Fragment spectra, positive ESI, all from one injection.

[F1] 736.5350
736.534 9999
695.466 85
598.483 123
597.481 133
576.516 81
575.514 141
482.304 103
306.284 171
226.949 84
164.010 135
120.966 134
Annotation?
The ion is C40H75NNaO9+. This ion alone may not settle the call. Elutes at 591 s.
Peaks: 597.481 = C38H63NO4+•; 736.534 = C40H75NNaO9+ (precursor)

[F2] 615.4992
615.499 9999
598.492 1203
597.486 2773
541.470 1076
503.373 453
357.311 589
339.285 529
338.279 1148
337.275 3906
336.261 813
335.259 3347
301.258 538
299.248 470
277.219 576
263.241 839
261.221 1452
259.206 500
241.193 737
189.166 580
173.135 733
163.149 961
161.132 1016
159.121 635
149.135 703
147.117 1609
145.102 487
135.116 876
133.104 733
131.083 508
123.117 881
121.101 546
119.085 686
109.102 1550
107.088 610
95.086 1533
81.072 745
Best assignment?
Fragments with one fitting formula: 163.149 C12H19+, 147.117 C11H15+, 145.102 C11H13+, 123.117 C9H15+, 121.101 C9H13+, 119.085 C9H11+, 109.102 C8H13+, 95.086 C7H11+. Elutes at 594 s.

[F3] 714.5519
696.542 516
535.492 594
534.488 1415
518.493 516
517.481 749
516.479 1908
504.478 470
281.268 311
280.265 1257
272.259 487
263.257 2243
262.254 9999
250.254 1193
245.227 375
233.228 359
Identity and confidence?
Tentatively the lipid HexCer 34:2;O3 (C40H75NO9, [M+H]+). Elutes at 594 s.
Peaks: 250.254 = C17H32N+; 262.254 = C18H32N+; 272.259 = C16H34NO2+; 280.265 = C18H34NO+; 504.478 = C33H62NO2+; 516.479 = C34H62NO2+ (C6H14O7 lost); 518.493 = C34H64NO2+ (C6H12O7 lost); 534.488 = C34H64NO3+ (C6H12O6 lost); 696.542 = C40H74NO8+ (H2O lost)

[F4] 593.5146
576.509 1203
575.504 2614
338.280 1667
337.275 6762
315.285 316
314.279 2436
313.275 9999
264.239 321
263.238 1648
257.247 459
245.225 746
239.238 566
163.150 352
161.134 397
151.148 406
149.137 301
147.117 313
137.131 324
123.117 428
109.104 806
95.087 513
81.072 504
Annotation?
Ion formula probably C37H69O5+. Elutes at 634 s.
Peaks: 123.117 = C9H15+; 239.238 = C16H31O+; 257.247 = C16H33O2+; 263.238 = C18H31O+; 313.275 = C19H37O3+; 337.275 = C21H37O3+; 575.504 = C37H67O4+ (H2O lost)

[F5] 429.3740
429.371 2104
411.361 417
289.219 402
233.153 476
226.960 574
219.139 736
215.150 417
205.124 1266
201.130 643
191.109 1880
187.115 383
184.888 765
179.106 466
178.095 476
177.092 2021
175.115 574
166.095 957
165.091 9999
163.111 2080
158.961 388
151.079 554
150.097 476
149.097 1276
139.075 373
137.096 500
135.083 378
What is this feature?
The ion is C29H49O2+. A better scan would help confirm this. Elutes at 637 s.
Peaks: 137.096 = C9H13O+; 149.097 = C10H13O+; 165.091 = C10H13O2+; 177.092 = C11H13O2+; 205.124 = C13H17O2+; 219.139 = C14H19O2+; 289.219 = C19H29O2+ (C10H20 lost); 429.371 = C29H49O2+ (precursor)
Chance of each structure for C29H48O2 [M+H]+: 0.30 C=C(C)CCCC(C)CCCC(C)CCCC1(C)CCc2c(C)c(O)c(C)c(C)c2O1; 0.03 C=C(C)C(CCC(C)CCCC(C)C)CCC1(C)CCc2c(C)c(O)c(C)c(C)c2O1; 0.67 something else

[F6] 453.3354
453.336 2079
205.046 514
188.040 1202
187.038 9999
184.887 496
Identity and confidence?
Ion formula probably C28H46NaO3+. Elutes at 639 s.
Peaks: 187.038 = C9H8NaO3+; 453.336 = C28H46NaO3+ (precursor)
Chance of each structure for C28H46O3 [M+Na]+: 0.11 Cc1c(O)cc2c(c1C=O)OC(C)(CCCC(C)CCCC(C)CCCC(C)C)CC2; 0.10 Cc1cc(O)c(C=O)c2c1OC(C)(CCCC(C)CCCC(C)CCCC(C)C)CC2; 0.06 CC(=O)c1c(O)ccc2c1OC(C)(CCCC(C)CCCC(C)CCCC(C)C)CC2; 0.04 CC(=O)c1cc2c(cc1O)OC(C)(CCCC(C)CCCC(C)CCCC(C)C)CC2; 0.69 something else

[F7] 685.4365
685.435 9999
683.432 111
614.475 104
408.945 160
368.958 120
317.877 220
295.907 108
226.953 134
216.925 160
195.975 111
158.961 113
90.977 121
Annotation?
The ion is C42H63NaO4P+. This ion alone may not settle the call. Elutes at 701 s.

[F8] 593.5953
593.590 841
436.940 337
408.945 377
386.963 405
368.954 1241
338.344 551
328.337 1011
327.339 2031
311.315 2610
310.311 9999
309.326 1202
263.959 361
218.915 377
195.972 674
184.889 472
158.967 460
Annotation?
Likely CCCCCCCCCCCCCCCCCC(=O)NCCNC(=O)CCCCCCCCCCCCCCCCC or a close isomer (C38H76N2O2, [M+H]+). Elutes at 713 s.
Peaks: 310.311 = C20H40NO+; 327.339 = C20H43N2O+; 338.344 = C22H44NO+
Chance of each structure for C38H76N2O2 [M+H]+: 0.74 CCCCCCCCCCCCCCCCCC(=O)NCCNC(=O)CCCCCCCCCCCCCCCCC; 0.26 something else

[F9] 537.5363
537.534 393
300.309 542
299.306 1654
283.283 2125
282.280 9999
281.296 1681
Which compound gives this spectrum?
Tentatively N-[2-(hexadecanoylamino)ethyl]hexadecanamide, CCCCCCCCCCCCCCCC(=O)NCCNC(=O)CCCCCCCCCCCCCCC or a related isomer (C34H68N2O2, [M+H]+). Elutes at 718 s.
Peaks: 281.296 = C18H37N2+; 282.280 = C18H36NO+; 299.306 = C18H39N2O+; 537.534 = C34H69N2O2+ (precursor)
Chance of each structure for C34H68N2O2 [M+H]+: 0.68 N-[2-(hexadecanoylamino)ethyl]hexadecanamide, CCCCCCCCCCCCCCCC(=O)NCCNC(=O)CCCCCCCCCCCCCCC; 0.32 something else

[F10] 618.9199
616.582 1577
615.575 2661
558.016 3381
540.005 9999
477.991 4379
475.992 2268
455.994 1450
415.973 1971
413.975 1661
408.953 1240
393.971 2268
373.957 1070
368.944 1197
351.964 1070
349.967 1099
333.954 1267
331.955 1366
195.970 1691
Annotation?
Likely inorganic or metal-containing ion. A better scan would help confirm this. Elutes at 745 s.

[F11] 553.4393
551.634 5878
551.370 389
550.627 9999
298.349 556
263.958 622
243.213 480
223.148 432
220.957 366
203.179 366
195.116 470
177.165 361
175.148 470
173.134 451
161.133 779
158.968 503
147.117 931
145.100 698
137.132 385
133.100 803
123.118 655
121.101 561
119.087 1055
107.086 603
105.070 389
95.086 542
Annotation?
The ion is C40H57O+. A better scan would help confirm this. Much of the strong signal is not assigned to this ion. Elutes at 780 s.

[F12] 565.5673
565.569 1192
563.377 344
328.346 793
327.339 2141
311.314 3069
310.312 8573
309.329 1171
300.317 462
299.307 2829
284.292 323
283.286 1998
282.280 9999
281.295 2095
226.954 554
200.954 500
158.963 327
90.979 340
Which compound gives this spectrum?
Likely N-[2-(hexadecanoylamino)ethyl]octadecanamide, CCCCCCCCCCCCCCCCCC(=O)NCCNC(=O)CCCCCCCCCCCCCCC or a close isomer (C36H72N2O2, [M+H]+). Elutes at 785 s.
Peaks: 281.295 = C18H37N2+; 282.280 = C18H36NO+; 299.307 = C18H39N2O+; 309.329 = C20H41N2+; 310.312 = C20H40NO+; 327.339 = C20H43N2O+; 565.569 = C36H73N2O2+ (precursor)
Chance of each structure for C36H72N2O2 [M+H]+: 0.73 N-[2-(hexadecanoylamino)ethyl]octadecanamide, CCCCCCCCCCCCCCCCCC(=O)NCCNC(=O)CCCCCCCCCCCCCCC; 0.27 something else

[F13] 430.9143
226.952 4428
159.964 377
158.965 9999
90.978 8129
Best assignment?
Likely inorganic or metal-containing ion. Elutes at 790 s.

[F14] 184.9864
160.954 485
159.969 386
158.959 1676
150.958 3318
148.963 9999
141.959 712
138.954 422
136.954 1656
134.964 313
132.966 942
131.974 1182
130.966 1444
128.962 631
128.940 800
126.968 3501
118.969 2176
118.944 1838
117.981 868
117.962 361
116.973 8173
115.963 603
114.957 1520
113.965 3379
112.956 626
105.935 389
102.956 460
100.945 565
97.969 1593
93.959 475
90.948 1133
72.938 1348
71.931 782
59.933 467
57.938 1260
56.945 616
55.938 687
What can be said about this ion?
Likely inorganic or metal-containing ion. Elutes at 796 s.

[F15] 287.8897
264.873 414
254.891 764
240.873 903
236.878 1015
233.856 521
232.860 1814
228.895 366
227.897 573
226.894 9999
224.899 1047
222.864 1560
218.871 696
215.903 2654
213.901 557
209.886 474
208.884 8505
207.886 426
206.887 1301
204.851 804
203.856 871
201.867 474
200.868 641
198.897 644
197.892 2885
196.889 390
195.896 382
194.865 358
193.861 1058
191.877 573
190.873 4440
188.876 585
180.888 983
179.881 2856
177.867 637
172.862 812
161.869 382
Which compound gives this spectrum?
Likely inorganic or metal-containing ion. Elutes at 797 s.

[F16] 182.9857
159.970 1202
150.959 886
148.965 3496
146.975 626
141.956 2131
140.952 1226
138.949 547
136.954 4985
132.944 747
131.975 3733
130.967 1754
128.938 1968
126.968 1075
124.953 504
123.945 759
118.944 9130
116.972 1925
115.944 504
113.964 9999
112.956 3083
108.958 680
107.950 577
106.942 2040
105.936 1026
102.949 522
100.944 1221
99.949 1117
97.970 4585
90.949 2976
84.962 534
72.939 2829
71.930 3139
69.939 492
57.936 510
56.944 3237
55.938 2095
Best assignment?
Likely inorganic or metal-containing ion. Elutes at 806 s.

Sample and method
Organism or sample type: Solanum lycopersicum
Acquired on: maXis
Material: tomato fruit
Setting: Grocery store
Strain: cherry tomato
Organic: yes
Extract: ethanol-water (19:1)
Method: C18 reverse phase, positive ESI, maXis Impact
Treatment: fresh
Title: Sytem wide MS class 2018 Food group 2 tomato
